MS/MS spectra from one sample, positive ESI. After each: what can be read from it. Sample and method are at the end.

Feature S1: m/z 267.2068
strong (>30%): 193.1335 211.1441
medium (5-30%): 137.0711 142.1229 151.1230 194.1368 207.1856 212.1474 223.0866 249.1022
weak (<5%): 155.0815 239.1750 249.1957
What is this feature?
By mass alone: 151.1230 C9H15N2+, 142.1229 C8H16NO+, 137.0711 C7H9N2O+. Retention time: 508 s.

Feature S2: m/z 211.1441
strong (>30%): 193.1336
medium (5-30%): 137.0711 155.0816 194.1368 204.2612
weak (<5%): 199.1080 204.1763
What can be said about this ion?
By mass alone: 155.0816 C7H11N2O2+, 137.0711 C7H9N2O+. Retention time: 509 s.

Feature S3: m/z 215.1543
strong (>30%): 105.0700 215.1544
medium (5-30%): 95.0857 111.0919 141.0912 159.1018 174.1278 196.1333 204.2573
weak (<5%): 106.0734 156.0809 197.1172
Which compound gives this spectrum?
By mass alone: 174.1278 C12H16N+, 111.0919 C6H11N2+, 105.0700 C8H9+, 95.0857 C7H11+. Retention time: 516 s.

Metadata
Study organism: Bacteria
Instrument: LTQ Orbitrap
Method: LTQ Orbitrap positive mode
Medium: ISP-2 broth with sea salt
Strain: isolate KP122
Material: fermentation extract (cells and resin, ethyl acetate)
Title: Using molecular networking for microbial secondary metabolite bioprocessing
Accession: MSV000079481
